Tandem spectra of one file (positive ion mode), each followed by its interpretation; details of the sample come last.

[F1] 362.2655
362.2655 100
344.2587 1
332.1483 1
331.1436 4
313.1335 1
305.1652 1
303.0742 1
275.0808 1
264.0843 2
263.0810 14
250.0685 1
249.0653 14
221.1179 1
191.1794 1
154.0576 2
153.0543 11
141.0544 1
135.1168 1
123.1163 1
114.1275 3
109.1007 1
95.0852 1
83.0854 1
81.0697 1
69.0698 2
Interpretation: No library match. No formula scored well. Low-mass fragments fit 153.0543 C8H9O3+, 141.0544 C7H9O3+, 123.1163 C9H15+, 114.1275 C7H16N+, 95.0852 C7H11+, 81.0697 C6H9+, 69.0698 C5H9+. Retention time: 5.7 min.

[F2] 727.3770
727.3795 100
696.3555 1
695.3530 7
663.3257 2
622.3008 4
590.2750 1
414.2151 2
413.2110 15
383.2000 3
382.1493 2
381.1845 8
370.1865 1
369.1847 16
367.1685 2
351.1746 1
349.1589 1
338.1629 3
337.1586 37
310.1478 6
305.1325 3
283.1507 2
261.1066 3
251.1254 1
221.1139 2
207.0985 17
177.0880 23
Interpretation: Ion formula probably C27H52N12NaO10+. Retention time: 5.8 min.
Structure candidates for C27H52N12O10 [M+Na]+, most likely first: 46% COCN(COC)c1nc(N(COC)COC)nc(N(COC)CN(COC)c2nc(N(COC)COC)nc(N(COC)COC)n2)n1 | 54% not listed
Peaks: 261.1066 C9H14N6NaO2+ | 310.1478 C11H21N5NaO4+ | 622.3008 C23H41N11NaO8+ | 695.3530 C26H48N12NaO9+ (loss of CH4O) | 727.3795 precursor

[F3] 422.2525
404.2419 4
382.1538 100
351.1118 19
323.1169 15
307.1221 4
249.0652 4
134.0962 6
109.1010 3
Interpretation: Composition C23H36NO6+; not identified further. A better scan would help confirm this. Much of the strong signal is not assigned to this ion. Retention time: 5.7 min.

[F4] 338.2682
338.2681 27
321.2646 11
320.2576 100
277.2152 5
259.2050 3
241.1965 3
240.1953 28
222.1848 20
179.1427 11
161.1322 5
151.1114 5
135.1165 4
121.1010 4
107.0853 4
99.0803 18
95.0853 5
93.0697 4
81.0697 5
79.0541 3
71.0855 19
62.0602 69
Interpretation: Likely the lipid NAE 18:3;O (C20H35NO3, [M+H]+). Retention time: 5.9 min.
Peaks: 62.0602 C2H8NO+ | 71.0855 C5H11+ | 81.0697 C6H9+ | 93.0697 C7H9+ | 95.0853 C7H11+ | 99.0803 C6H11O+ | 135.1165 C10H15+ | 151.1114 C10H15O+ | 161.1322 C12H17+ | 179.1427 C12H19O+ | 222.1848 C14H24NO+ | 240.1953 C14H26NO2+ (loss of C6H10O) | 277.2152 C18H29O2+ (loss of C2H7NO) | 320.2576 C20H34NO2+ (loss of H2O) | 321.2646 C20H35NO2+• | 338.2681 precursor

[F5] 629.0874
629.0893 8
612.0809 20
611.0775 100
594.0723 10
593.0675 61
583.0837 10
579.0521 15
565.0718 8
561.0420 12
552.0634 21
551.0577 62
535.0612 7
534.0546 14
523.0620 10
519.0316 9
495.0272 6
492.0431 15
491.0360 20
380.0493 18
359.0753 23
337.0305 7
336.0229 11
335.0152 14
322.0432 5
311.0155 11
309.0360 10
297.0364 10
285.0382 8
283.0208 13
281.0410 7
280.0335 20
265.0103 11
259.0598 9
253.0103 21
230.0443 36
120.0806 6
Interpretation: [M+Na]+ of C30H22O14; a weak lead is Xanthoepocin 130120, COC12OC1(C13OC1(OC)C(=O)c1cc4cc(C)oc(=O)c4c(O)c1C3O)C(O)c1c(cc3cc(C)oc(=O)c3c1O)C2=O or something close to it. Another ion of the same compound would help confirm this. Retention time: 5.9 min.
Peaks: 259.0598 C14H11O5+ | 280.0335 C14H9NaO5+• | 281.0410 C14H10NaO5+ | 283.0208 C13H8NaO6+ | 285.0382 C15H9O6+ | 297.0364 C14H10NaO6+ | 309.0360 C15H10NaO6+ | 311.0155 C14H8NaO7+ | 336.0229 C16H9NaO7+• | 337.0305 C16H10NaO7+ | 359.0753 C18H15O8+ | 380.0493 C18H13NaO8+• | 523.0620 C27H16NaO10+ | 535.0612 C28H16NaO10+ (loss of C2H6O4) | 551.0577 C28H16NaO11+ (loss of C2H6O3) | 565.0718 C29H18NaO11+ (loss of CH2O2 + H2O) | 583.0837 C29H20NaO12+ (loss of CH2O2) | 611.0775 C30H20NaO13+ (loss of H2O) | 629.0893 precursor

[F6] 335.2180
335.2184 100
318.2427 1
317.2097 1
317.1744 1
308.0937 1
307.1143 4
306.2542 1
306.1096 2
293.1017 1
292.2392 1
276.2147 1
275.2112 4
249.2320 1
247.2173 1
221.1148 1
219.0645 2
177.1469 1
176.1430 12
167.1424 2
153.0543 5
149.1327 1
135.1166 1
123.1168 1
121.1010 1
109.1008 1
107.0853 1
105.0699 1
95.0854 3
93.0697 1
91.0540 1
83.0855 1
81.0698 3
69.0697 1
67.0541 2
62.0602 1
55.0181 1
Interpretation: Ion formula probably C18H32NaO4+. A better scan would help confirm this. Retention time: 5.7 min.

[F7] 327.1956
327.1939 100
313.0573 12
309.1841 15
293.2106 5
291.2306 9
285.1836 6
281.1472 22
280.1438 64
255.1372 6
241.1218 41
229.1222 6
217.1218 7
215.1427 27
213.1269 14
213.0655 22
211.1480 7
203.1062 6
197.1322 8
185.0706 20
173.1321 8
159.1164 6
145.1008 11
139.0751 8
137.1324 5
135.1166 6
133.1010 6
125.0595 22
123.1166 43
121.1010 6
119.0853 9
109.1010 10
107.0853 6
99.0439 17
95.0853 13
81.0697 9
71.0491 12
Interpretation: Composition C21H27O3+; not identified further. Retention time: 5.8 min.
Peaks: 71.0491 C4H7O+ | 81.0697 C6H9+ | 95.0853 C7H11+ | 99.0439 C5H7O2+ | 107.0853 C8H11+ | 109.1010 C8H13+ | 119.0853 C9H11+ | 121.1010 C9H13+ | 123.1166 C9H15+ | 125.0595 C7H9O2+ | 133.1010 C10H13+ | 135.1166 C10H15+ | 137.1324 C10H17+ | 139.0751 C8H11O2+ | 145.1008 C11H13+ | 159.1164 C12H15+ | 173.1321 C13H17+ | 197.1322 C15H17+ | 203.1062 C13H15O2+ | 211.1480 C16H19+ | 213.1269 C15H17O+ | 215.1427 C15H19O+ | 217.1218 C14H17O2+ | 229.1222 C15H17O2+ (loss of C6H10O) | 241.1218 C16H17O2+ (loss of C5H10O) | 255.1372 C17H19O2+ (loss of C4H8O) | 285.1836 C19H25O2+ (loss of C2H2O) | 309.1841 C21H25O2+ (loss of H2O) | 327.1939 precursor

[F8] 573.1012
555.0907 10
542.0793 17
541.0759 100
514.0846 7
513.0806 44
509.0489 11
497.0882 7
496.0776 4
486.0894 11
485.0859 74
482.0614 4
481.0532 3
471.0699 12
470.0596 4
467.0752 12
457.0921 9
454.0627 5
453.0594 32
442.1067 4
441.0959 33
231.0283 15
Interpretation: Ion formula probably C30H21O12+. Retention time: 5.8 min.
Peaks: 231.0283 C12H7O5+ | 441.0959 C26H17O7+ | 457.0921 C26H17O8+ | 467.0752 C27H15O8+ | 471.0699 C26H15O9+ | 485.0859 C27H17O9+ (loss of C3H4O3) | 513.0806 C28H17O10+ (loss of C2H4O2) | 541.0759 C29H17O11+ (loss of CH4O) | 555.0907 C30H19O11+ (loss of H2O)

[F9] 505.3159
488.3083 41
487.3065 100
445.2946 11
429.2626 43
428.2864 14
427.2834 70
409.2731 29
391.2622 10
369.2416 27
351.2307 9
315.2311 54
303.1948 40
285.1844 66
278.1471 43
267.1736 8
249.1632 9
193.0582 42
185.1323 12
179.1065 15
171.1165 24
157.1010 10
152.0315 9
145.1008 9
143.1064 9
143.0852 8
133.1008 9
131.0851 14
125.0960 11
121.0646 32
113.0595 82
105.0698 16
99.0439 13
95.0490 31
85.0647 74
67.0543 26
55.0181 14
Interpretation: Ion formula probably C29H45O7+. A better scan would help confirm this. Retention time: 5.9 min.
Peaks: 55.0181 C3H3O+ | 67.0543 C5H7+ | 85.0647 C5H9O+ | 95.0490 C6H7O+ | 99.0439 C5H7O2+ | 105.0698 C8H9+ | 113.0595 C6H9O2+ | 121.0646 C8H9O+ | 125.0960 C8H13O+ | 131.0851 C10H11+ | 133.1008 C10H13+ | 143.0852 C11H11+ | 143.1064 C8H15O2+ | 145.1008 C11H13+ | 157.1010 C12H13+ | 171.1165 C13H15+ | 179.1065 C11H15O2+ | 185.1323 C14H17+ | 249.1632 C19H21+ | 267.1736 C19H23O+ | 285.1844 C19H25O2+ | 303.1948 C19H27O3+ | 315.2311 C21H31O2+ | 369.2416 C24H33O3+ | 391.2622 C27H35O2+ | 409.2731 C27H37O3+ (loss of C2H8O4) | 427.2834 C27H39O4+ (loss of C2H6O3) | 429.2626 C26H37O5+ (loss of C3H8O2) | 445.2946 C27H41O5+ (loss of C2H4O2)

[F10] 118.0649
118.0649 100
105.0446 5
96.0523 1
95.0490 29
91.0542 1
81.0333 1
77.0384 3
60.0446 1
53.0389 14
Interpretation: Ion formula probably C8H8N+. Retention time: 5.9 min.

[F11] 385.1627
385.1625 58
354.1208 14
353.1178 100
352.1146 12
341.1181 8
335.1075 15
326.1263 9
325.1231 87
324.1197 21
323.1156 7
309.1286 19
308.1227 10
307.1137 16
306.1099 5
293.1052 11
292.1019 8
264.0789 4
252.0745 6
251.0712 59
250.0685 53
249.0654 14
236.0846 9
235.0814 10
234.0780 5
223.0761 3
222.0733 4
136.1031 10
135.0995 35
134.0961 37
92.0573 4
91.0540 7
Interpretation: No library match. No formula scored well. Low-mass fragments fit 134.0961 C9H12N+, 91.0540 C7H7+. Retention time: 5.8 min.

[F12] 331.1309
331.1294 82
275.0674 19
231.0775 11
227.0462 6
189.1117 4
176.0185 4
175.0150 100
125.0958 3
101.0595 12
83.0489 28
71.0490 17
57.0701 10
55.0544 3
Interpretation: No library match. Tentative formulas, best first: C15H24O6P+, score 0.25. Losses from the precursor: C4H8 to 275.0674. Low-mass fragments fit 101.0595 C5H9O2+, 83.0489 C5H7O+, 71.0490 C4H7O+, 57.0701 C4H9+. Retention time: 5.7 min.

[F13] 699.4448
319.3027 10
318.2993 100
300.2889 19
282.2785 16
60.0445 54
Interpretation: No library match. No formula scored well. Low-mass fragments fit 60.0445 C2H6NO+. Retention time: 5.9 min.

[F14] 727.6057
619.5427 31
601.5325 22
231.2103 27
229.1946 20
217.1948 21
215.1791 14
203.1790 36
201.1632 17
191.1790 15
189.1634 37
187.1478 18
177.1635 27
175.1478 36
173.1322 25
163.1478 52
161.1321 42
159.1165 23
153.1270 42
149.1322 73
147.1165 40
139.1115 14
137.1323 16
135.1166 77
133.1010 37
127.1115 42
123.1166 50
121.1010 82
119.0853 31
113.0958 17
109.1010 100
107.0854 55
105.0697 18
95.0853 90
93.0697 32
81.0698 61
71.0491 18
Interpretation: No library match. Tentative formulas, best first: C43H83O8+, score 0.80. Top candidate: [M+H]+ of C43H82O8. Under C43H83O8+: assigned ions: 231.2103 C17H27+, 229.1946 C17H25+, 217.1948 C16H25+, 215.1791 C16H23+, 203.1790 C15H23+, 201.1632 C15H21+, 191.1790 C14H23+, 189.1634 C14H21+, 187.1478 C14H19+, 177.1635 C13H21+, 175.1478 C13H19+, 173.1322 C13H17+, 163.1478 C12H19+, 161.1321 C12H17+, 159.1165 C12H15+, 153.1270 C10H17O+, 149.1322 C11H17+, 147.1165 C11H15+, 139.1115 C9H15O+, 137.1323 C10H17+, 135.1166 C10H15+, 133.1010 C10H13+, 127.1115 C8H15O+, 123.1166 C9H15+, 121.1010 C9H13+, 119.0853 C9H11+, 113.0958 C7H13O+, 109.1010 C8H13+, 107.0854 C8H11+, 105.0697 C8H9+, 95.0853 C7H11+, 93.0697 C7H9+, 81.0698 C6H9+, 71.0491 C4H7O+. Retention time: 5.8 min.

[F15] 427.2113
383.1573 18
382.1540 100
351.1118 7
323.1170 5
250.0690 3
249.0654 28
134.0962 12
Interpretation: Ion formula probably C25H31O6+. A better scan would help confirm this. Much of the strong signal is not assigned to this ion. Retention time: 5.7 min.

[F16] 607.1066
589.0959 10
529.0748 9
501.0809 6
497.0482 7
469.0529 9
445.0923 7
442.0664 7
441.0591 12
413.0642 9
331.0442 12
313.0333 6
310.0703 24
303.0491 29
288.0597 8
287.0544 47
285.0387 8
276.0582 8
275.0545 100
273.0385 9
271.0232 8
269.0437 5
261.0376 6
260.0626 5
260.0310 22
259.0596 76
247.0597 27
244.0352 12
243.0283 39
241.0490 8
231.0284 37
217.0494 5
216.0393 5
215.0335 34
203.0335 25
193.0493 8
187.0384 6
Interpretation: Likely Xanthoepocin 130120, COC12OC1(C13OC1(OC)C(=O)c1cc4cc(C)oc(=O)c4c(O)c1C3O)C(O)c1c(cc3cc(C)oc(=O)c3c1O)C2=O or a close isomer (C30H22O14, [M+H]+). Likely class: Naphthopyrans. Retention time: 5.7 min.
Structure candidates for C30H22O14 [M+H]+, most likely first: 30% Xanthoepocin 130120, COC12OC1(C13OC1(OC)C(=O)c1cc4cc(C)oc(=O)c4c(O)c1C3O)C(O)c1c(cc3cc(C)oc(=O)c3c1O)C2=O | 30% Diaporine, COC12OC1(C13OC1(OC)C(=O)c1cc4oc(C)cc(=O)c4c(O)c1C3O)C(O)c1c(cc3oc(C)cc(=O)c3c1O)C2=O | 40% not listed
Peaks: 187.0384 C11H7O3+ | 193.0493 C10H9O4+ | 203.0335 C11H7O4+ | 215.0335 C12H7O4+ | 217.0494 C12H9O4+ | 231.0284 C12H7O5+ | 241.0490 C14H9O4+ | 243.0283 C13H7O5+ | 244.0352 C13H8O5+• | 247.0597 C13H11O5+ | 259.0596 C14H11O5+ | 260.0310 C13H8O6+• | 269.0437 C15H9O5+ | 273.0385 C14H9O6+ | 275.0545 C14H11O6+ | 285.0387 C15H9O6+ | 287.0544 C15H11O6+ | 303.0491 C15H11O7+ | 313.0333 C16H9O7+ | 331.0442 C16H11O8+ | 413.0642 C24H13O7+ | 441.0591 C25H13O8+ | 445.0923 C25H17O8+ | 501.0809 C27H17O10+ | 529.0748 C28H17O11+ (loss of C2H6O3) | 589.0959 C30H21O13+ (loss of H2O)

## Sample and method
Organism listed for the study: Alternaria
Instrument: Q Exactive
Study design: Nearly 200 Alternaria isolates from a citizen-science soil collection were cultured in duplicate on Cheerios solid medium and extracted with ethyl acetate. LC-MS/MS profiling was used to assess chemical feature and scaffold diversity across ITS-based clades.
Material: fungal culture extract
Method: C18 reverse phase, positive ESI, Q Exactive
Time: 3 weeks
Extract: ethyl acetate
Dataset: Chemical and Genetic Fungal Diversity
Keywords: LCMS, ALTERNARIA
